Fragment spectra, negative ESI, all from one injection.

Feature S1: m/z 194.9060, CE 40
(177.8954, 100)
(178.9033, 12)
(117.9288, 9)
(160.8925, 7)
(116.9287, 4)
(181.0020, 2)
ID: Likely inorganic or metal-containing ion. (p = 0.80). Retention time: 541 s.

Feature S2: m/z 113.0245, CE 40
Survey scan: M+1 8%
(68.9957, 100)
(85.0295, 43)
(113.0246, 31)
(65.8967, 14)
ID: C5H5O3-; most likely C5H6O3 as [M-H]-. No structure assigned. Much of the strong signal is not assigned to this ion. Retention time: 542 s.

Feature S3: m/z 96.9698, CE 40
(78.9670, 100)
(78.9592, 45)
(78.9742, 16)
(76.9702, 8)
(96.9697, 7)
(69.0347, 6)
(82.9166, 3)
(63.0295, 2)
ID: Likely inorganic or metal-containing ion. (p = 0.80). Retention time: 543 s.

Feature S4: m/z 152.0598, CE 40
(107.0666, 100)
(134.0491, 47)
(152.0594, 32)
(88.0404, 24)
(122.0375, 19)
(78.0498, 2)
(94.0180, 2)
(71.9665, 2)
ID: Losses from the precursor: H2O to 134.0491. Retention time: 543 s.

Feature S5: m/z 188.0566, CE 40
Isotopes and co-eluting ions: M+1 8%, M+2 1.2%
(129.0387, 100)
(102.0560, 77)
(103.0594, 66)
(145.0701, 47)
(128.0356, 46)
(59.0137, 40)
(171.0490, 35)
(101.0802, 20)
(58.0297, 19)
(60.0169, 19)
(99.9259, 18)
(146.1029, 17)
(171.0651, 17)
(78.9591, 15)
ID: The ion is C7H10NO5-. Much of the strong signal is not assigned to this ion. Retention time: 545 s.

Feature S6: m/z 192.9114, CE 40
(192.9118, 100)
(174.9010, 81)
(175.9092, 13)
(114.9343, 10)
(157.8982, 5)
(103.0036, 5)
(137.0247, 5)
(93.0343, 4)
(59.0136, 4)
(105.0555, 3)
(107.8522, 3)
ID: Likely inorganic or metal-containing ion. (p = 0.80). Retention time: 545 s.

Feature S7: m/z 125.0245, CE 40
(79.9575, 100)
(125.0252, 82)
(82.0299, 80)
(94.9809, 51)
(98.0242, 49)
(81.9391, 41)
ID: Best ion formula, uncertain: C6H5O3-. The spectrum may be mixed. Retention time: 545 s.

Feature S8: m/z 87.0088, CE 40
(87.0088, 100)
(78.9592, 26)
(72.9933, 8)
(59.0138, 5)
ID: C3H3O3-; most likely C3H4O3 as [M-H]-. No structure assigned. Retention time: 545 s.

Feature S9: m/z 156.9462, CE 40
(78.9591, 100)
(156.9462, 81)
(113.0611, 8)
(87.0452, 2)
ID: Likely inorganic or metal-containing ion. (p = 0.80) The spectrum may be mixed. Retention time: 546 s.

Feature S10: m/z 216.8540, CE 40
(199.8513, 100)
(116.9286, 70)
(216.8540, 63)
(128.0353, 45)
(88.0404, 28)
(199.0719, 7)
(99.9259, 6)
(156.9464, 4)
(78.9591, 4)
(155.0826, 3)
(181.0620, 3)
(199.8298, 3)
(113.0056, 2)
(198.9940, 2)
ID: Likely inorganic or metal-containing ion. (p = 0.80). Retention time: 546 s.

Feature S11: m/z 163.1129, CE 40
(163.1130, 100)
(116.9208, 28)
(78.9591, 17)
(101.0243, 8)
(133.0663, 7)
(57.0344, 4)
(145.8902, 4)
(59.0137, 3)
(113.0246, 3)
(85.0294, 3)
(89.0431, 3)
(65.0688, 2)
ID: Best ion formula, uncertain: C11H15O-. The spectrum may be mixed. Retention time: 546 s.

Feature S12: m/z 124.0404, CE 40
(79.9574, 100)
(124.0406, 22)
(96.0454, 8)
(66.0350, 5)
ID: C6H6NO2-; most likely C6H7NO2 as [M-H]-. No structure assigned. The spectrum may be mixed. Retention time: 546 s.

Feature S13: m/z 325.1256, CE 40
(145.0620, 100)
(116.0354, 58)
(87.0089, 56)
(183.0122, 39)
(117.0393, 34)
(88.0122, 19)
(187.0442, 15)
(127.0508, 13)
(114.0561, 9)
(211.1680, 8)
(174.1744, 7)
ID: Candidate ion formulas, none certain: C11H21N2O9- (score 0.47, explains 49%). Losses from the precursor: C6H12O6 to 145.0620. The spectrum may be mixed. Retention time: 546 s.

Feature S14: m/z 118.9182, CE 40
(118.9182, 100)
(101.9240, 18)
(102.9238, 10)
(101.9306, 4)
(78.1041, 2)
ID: Likely inorganic or metal-containing ion. (p = 0.80) The spectrum may be mixed. Retention time: 547 s.

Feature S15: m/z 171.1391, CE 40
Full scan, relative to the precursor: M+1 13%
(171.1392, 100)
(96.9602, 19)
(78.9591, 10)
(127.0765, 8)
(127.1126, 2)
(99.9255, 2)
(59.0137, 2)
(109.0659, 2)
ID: C10H19O2-; most likely C10H20O2 as [M-H]-. No structure assigned. Retention time: 547 s.

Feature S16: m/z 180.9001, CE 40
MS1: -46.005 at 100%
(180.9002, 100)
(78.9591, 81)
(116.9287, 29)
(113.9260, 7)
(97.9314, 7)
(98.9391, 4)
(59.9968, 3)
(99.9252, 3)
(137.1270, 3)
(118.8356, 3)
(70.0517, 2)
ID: Likely inorganic or metal-containing ion. (p = 0.80). Retention time: 547 s.

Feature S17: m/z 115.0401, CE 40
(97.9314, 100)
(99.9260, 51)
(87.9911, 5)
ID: The ion is C5H7O3-. The spectrum may be mixed. Retention time: 548 s.

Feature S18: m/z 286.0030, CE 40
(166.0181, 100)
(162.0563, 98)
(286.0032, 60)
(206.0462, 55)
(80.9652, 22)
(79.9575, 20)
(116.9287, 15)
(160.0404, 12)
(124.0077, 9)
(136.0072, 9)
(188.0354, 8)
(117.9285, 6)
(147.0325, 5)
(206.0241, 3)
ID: Best ion formula, uncertain: C10H8NO7S-. (p = 0.51). Retention time: 548 s.
Assigned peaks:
- 286.0032 C10H8NO7S- precursor
- 206.0462 C10H8NO4- (loss of SO3)
- 188.0354 C10H6NO3- (loss of H2O4S)
- 162.0563 C9H8NO2-
- 160.0404 C9H6NO2-
- 80.9652 HO3S-

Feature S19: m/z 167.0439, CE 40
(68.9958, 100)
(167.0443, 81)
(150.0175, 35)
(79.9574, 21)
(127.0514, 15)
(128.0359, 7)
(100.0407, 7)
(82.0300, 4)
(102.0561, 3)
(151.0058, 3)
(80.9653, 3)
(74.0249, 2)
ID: C5H8N2NaO3-; most likely C5H10N2O3 as [M+Na-2H]-. No structure assigned. This ion alone may not settle the call. (p = 0.86). Retention time: 549 s.
Assigned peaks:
- 167.0443 C5H8N2NaO3- precursor
- 150.0175 C5H5NNaO3- (loss of NH3)
- 128.0359 C5H6NO3- (loss of H2NNa)
- 127.0514 C5H7N2O2- (loss of HNaO)
- 100.0407 C4H6NO2- (loss of CH2NNaO)
- 82.0300 C4H4NO- (loss of CH4NNaO2)
- 68.9958 CH2NaO2- (loss of C4H6N2O)

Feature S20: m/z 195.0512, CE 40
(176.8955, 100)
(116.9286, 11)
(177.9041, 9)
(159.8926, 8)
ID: Best ion formula, uncertain: C6H11O7-. Much of the strong signal is not assigned to this ion. The spectrum may be mixed. Retention time: 550 s.

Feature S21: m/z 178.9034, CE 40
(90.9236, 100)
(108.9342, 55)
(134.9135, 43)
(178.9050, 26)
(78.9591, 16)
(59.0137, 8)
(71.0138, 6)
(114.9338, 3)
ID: Likely inorganic or metal-containing ion. (p = 0.80). Retention time: 551 s.

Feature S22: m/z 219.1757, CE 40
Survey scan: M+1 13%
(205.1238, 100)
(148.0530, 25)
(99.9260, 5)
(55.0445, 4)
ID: Best ion formula, uncertain: C15H23O-. Much of the strong signal is not assigned to this ion. Retention time: 551 s.

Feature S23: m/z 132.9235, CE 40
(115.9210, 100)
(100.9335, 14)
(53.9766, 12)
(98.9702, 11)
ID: Likely inorganic or metal-containing ion. (p = 0.65). Retention time: 552 s.

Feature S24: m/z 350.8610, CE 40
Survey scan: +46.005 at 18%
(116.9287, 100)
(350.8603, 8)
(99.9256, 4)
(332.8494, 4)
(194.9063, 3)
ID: Likely inorganic or metal-containing ion. (p = 0.80). Retention time: 552 s.

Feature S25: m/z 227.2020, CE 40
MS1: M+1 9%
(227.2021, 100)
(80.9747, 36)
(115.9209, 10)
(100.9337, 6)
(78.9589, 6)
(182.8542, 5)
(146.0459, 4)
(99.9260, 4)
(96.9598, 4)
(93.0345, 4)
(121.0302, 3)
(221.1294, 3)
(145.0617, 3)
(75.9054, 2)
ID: Best ion formula, uncertain: C14H27O2-. This scan alone may not settle the call. Retention time: 552 s.

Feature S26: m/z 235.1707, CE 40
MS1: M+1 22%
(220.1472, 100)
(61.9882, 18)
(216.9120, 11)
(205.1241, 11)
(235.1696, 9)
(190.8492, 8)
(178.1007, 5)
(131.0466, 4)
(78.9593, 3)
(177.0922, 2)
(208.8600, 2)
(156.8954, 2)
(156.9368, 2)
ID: Candidate ion formulas, none certain: C15H23O2- (score 0.29, explains 30%). Retention time: 553 s.

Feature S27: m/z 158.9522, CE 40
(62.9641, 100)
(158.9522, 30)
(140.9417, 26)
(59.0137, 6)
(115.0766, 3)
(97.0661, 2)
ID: Likely inorganic or metal-containing ion. (p = 0.80). Retention time: 553 s.

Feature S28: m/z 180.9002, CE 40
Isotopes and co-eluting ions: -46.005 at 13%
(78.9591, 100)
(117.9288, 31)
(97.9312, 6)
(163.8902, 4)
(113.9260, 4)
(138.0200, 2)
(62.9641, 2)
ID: Likely inorganic or metal-containing ion. (p = 0.80). Retention time: 553 s.

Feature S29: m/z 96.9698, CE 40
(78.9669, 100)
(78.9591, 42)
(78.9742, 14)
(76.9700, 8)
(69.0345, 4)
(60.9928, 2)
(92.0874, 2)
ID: Likely inorganic or metal-containing ion. (p = 0.80). Retention time: 553 s.

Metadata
Mass spectrometer: Thermo Q Exactive HF-X Orbitrap
Method: negative ion data-dependent MS/MS
Run type: pooled QC
Sample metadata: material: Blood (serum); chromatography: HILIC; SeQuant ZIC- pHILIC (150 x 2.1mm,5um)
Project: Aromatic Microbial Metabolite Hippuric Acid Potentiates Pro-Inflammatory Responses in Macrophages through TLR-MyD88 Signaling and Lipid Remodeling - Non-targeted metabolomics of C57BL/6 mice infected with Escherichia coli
